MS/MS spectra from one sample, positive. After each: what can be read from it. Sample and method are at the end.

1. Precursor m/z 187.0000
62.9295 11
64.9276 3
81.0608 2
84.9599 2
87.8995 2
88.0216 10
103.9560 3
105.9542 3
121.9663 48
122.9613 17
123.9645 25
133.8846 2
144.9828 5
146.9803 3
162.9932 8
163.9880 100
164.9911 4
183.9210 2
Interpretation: Likely inorganic or metal-containing ion. tR 5.8 min.

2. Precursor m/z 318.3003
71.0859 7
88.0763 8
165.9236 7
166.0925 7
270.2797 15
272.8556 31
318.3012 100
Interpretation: Tentative composition C18H40NO3+. tR 5.9 min.

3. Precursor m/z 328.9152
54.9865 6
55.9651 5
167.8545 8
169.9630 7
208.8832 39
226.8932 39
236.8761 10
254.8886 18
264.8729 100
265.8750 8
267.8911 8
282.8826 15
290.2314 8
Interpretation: Likely inorganic or metal-containing ion. tR 6.0 min.

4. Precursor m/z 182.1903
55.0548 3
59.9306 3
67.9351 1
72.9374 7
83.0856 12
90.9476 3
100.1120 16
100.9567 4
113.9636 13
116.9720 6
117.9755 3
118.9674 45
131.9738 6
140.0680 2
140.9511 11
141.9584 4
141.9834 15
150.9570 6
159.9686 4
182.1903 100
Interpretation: Composition C12H24N+; not identified further. This scan alone may not settle the call. tR 6.0 min.

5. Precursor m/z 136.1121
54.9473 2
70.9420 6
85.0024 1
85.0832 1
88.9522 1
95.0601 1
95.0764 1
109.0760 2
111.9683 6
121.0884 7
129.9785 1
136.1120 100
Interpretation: Composition C9H14N+; not identified further. tR 6.1 min.

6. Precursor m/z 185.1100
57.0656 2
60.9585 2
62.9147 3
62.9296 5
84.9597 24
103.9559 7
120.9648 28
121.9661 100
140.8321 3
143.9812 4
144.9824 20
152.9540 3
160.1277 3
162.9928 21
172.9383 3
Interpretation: Likely inorganic or metal-containing ion. tR 6.2 min.

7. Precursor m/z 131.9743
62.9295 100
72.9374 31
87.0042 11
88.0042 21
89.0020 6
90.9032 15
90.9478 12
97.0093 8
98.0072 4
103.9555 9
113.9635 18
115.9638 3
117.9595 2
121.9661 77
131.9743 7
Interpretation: Likely inorganic or metal-containing ion. tR 6.3 min.

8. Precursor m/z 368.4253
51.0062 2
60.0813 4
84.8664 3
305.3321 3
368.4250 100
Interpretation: Tentative composition C25H54N+. tR 6.4 min.

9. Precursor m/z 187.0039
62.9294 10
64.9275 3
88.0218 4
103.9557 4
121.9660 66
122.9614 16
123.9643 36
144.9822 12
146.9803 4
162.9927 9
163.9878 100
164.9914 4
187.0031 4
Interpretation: Likely inorganic or metal-containing ion. tR 6.7 min.

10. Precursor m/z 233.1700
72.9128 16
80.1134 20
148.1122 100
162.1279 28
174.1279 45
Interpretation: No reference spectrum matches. Formula: undetermined. tR 6.7 min.

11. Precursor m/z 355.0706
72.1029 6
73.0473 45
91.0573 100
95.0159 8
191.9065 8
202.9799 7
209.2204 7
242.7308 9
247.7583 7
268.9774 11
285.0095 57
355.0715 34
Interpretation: Likely siloxane background ion. tR 6.8 min.

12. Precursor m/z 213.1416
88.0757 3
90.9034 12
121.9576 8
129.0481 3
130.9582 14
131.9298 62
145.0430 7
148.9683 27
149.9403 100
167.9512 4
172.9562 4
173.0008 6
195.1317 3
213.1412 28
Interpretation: Likely inorganic or metal-containing ion. This scan alone may not settle the call. tR 6.9 min.

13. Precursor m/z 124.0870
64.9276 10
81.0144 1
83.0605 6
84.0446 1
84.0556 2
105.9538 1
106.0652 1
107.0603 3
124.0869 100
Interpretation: Composition C6H10N3+; not identified further. tR 6.9 min.

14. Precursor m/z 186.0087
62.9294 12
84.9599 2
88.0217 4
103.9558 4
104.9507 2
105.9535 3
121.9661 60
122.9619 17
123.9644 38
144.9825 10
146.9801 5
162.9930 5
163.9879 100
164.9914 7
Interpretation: Likely inorganic or metal-containing ion. tR 7.0 min.

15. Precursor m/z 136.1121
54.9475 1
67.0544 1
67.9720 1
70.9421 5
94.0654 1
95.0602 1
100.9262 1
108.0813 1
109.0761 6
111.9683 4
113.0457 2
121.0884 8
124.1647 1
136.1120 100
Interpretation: Composition C9H14N+; not identified further. tR 7.0 min.

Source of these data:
MS platform: Q Exactive
Run type: blank
Method: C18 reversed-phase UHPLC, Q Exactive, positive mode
Study: SEED - Rat Cecum
Accession: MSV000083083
